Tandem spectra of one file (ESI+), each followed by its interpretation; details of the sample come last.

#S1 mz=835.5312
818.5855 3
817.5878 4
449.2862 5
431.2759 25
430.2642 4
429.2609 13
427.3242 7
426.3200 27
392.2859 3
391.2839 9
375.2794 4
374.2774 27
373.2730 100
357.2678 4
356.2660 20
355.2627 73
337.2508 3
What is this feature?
The ion is C48H76NaO10+. This scan alone may not settle the call. Elutes at 311 s.
Peaks:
  355.2627 = C24H35O2+
  373.2730 = C24H37O3+
  391.2839 = C24H39O4+
  429.2609 = C24H38NaO5+
  431.2759 = C24H40NaO5+
  449.2862 = C24H42NaO6+

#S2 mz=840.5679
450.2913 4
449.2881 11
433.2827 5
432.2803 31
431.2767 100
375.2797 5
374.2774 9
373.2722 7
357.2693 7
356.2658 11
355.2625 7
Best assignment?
The ion is C48H80NaO10+. What was isolated is the M+1 isotope of that ion. Elutes at 313 s.

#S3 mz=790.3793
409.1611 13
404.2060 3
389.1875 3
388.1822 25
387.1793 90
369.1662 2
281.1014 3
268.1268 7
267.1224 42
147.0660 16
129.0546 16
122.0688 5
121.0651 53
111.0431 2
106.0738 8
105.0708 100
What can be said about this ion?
Best ion formula, uncertain: C44H56NO12+. Another ion of the same compound would help confirm this. Elutes at 317 s.
Peaks:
  105.0708 = C8H9+
  121.0651 = C8H9O+
  129.0546 = C6H9O3+
  147.0660 = C6H11O4+
  267.1224 = C14H19O5+
  387.1793 = C22H27O6+

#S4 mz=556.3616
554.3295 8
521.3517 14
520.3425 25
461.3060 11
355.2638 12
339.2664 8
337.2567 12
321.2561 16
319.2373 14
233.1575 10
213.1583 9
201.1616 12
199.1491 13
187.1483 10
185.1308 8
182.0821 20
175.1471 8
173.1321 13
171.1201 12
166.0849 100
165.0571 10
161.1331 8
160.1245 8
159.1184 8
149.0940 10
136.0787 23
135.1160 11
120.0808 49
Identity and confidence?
The ion is C33H50NO6+. Elutes at 319 s.

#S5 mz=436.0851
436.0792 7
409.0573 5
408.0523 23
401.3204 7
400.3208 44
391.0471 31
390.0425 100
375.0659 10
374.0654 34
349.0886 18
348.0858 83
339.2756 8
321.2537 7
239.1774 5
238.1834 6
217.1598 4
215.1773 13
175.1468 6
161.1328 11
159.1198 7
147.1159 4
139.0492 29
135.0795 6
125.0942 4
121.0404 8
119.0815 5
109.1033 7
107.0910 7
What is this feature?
C23H18NO6S+; most likely C23H17NO6S as [M+H]+. No structure assigned. Elutes at 320 s.
Peaks:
  135.0795 = C9H11O+
  348.0858 = C20H14NO5+ (C3H4OS lost)
  374.0654 = C21H12NO6+ (C2H6S lost)
  390.0425 = C21H12NO5S+ (C2H6O lost)
  408.0523 = C21H14NO6S+ (C2H4 lost)
Chance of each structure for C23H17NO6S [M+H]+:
  CCOC(=S)Nc1ccc2c(c1)C(=O)OC21c2ccc(O)cc2Oc2cc(O)ccc21 (in silico) (11%)
  not listed (89%)

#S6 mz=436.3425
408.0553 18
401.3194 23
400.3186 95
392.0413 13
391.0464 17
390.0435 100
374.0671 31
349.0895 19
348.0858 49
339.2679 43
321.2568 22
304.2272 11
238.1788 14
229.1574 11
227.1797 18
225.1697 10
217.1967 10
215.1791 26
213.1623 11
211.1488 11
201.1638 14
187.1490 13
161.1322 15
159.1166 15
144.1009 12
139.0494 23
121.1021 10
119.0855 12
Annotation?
Best ion formula, uncertain: C26H46NO4+. This scan alone may not settle the call. Elutes at 320 s.

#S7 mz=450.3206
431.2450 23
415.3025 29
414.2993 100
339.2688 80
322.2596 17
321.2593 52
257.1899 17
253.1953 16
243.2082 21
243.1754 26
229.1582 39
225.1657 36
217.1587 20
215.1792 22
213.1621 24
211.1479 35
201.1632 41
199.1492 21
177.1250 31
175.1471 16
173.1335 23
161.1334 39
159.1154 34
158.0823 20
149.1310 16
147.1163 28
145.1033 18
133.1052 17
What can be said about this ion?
[M+H]+ of C26H43NO5, probably Glycoursodeoxycholic acid, CC(CCC(=O)NCC(=O)O)C1CCC2C3C(O)CC4CC(O)CCC4(C)C3CCC12C. Elutes at 325 s.

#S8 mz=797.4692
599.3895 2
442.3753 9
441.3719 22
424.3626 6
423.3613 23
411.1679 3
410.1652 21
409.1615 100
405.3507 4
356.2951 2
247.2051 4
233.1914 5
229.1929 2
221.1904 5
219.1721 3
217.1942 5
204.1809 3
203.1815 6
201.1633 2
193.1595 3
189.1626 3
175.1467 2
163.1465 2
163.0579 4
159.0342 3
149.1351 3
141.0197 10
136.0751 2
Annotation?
The ion is C42H69O14+. This scan alone may not settle the call. Elutes at 328 s.

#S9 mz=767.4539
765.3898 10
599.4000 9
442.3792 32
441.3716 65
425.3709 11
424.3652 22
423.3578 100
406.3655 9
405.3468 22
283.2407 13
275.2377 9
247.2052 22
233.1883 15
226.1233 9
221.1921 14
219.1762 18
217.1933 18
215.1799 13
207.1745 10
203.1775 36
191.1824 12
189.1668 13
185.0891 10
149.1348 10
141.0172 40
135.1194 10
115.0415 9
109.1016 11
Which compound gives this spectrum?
Best ion formula, uncertain: C41H67O13+. Another ion of the same compound would help confirm this. Elutes at 332 s.

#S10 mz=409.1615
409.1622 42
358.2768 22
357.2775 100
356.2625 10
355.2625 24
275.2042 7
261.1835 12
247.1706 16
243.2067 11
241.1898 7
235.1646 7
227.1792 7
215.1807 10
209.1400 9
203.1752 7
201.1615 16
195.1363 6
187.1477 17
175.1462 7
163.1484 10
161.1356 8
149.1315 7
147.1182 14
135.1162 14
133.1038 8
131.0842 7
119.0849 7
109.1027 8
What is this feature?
Best ion formula, uncertain: C22H26NaO6+. This scan alone may not settle the call. Some main peaks are unassigned, so the spectrum may be mixed. Elutes at 334 s.

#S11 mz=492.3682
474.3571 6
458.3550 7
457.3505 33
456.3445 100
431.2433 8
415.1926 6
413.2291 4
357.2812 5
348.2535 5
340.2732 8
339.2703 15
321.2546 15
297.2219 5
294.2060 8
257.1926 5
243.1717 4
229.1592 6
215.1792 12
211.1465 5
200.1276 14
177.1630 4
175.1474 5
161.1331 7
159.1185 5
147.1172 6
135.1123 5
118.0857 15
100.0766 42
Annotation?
The ion is C29H50NO5+. This scan alone may not settle the call. Elutes at 337 s.

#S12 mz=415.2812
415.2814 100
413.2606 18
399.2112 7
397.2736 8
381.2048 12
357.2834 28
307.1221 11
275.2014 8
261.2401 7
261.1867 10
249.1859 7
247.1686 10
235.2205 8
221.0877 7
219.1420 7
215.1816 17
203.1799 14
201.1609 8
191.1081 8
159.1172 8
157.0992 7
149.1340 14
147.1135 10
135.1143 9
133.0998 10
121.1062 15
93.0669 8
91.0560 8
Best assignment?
The ion is C24H40NaO4+. Elutes at 337 s.

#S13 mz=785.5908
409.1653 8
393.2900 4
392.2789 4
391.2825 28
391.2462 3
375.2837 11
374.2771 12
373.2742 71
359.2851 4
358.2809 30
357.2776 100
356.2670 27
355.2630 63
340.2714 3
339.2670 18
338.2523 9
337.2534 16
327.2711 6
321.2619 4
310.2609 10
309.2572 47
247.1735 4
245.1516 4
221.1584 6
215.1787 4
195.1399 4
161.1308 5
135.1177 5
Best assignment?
Best ion formula, uncertain: C48H81O8+. Elutes at 340 s.
Peaks:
  135.1177 = C10H15+
  215.1787 = C16H23+
  309.2572 = C23H33+
  337.2534 = C24H33O+
  355.2630 = C24H35O2+
  357.2776 = C24H37O2+
  373.2742 = C24H37O3+

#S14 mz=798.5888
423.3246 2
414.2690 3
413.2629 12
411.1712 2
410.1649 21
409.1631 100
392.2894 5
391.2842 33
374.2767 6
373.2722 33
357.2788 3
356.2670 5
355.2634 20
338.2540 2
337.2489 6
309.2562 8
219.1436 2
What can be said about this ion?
Best ion formula, uncertain: C48H80NO8+. Another ion of the same compound would help confirm this. Elutes at 341 s.

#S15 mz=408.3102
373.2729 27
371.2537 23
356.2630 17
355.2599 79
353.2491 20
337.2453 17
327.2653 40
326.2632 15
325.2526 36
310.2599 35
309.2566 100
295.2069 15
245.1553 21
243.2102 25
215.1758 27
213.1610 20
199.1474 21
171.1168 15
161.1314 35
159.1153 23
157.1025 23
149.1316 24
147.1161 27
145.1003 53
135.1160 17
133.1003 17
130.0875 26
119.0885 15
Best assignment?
[M+NH4]+ of C24H38O4; a weak lead is 12-Ketolithocholic acid, CC(CCC(=O)O)C1CCC2C3CCC4CC(O)CCC4(C)C3CC(=O)C12C or something close to it. Elutes at 342 s.

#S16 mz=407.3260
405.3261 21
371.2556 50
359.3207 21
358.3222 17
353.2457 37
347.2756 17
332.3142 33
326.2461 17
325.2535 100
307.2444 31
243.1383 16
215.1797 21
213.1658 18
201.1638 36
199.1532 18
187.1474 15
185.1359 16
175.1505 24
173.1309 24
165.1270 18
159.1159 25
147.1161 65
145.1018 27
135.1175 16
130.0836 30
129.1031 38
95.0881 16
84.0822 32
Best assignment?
The ion is C24H43N2O3+. This scan alone may not settle the call. Elutes at 343 s.

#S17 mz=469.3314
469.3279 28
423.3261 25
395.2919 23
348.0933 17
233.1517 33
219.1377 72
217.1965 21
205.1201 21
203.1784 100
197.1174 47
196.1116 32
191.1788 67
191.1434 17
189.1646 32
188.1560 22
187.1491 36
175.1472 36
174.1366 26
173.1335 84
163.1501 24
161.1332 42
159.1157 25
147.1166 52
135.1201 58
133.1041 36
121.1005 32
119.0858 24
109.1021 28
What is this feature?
The ion is C30H45O4+. Elutes at 343 s.
Peaks:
  109.1021 = C8H13+
  119.0858 = C9H11+
  121.1005 = C9H13+
  147.1166 = C11H15+
  161.1332 = C12H17+
  173.1335 = C13H17+
  175.1472 = C13H19+
  187.1491 = C14H19+
  188.1560 = C14H20+•
  189.1646 = C14H21+
  191.1434 = C13H19O+
  191.1788 = C14H23+
  197.1174 = C11H17O3+
  219.1377 = C14H19O2+
  423.3261 = C29H43O2+ (CH2O2 lost)
  469.3279 = C30H45O4+ (precursor)

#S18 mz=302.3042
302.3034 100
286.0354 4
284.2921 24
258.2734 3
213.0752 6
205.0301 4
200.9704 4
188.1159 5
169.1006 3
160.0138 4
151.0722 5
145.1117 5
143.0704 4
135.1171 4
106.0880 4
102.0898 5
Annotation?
Not annotated. Elutes at 350 s.

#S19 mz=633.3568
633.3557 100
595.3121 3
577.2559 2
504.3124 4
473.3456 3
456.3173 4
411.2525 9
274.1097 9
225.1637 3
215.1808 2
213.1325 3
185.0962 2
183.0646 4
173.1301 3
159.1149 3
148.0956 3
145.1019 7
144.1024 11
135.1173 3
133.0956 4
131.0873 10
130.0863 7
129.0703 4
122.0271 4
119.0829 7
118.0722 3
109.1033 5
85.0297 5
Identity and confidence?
Fragments with one fitting formula: 144.1024 C7H14NO2+, 135.1173 C10H15+, 130.0863 C6H12NO2+, 129.0703 C10H9+. Elutes at 351 s.

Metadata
Species: Mus musculus
Mass spectrometer: impact
Method: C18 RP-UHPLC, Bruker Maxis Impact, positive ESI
Extract: methanol-water (1:1)
Material: caecum tissue
Health: healthy
Data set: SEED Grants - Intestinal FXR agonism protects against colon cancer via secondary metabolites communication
